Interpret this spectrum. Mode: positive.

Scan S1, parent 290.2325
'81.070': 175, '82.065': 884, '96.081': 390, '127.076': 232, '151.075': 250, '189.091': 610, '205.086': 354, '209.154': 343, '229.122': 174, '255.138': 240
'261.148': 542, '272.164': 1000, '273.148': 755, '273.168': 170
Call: Tentative composition C15H32NO4+. This scan alone may not settle the call. Elutes at 157 s.
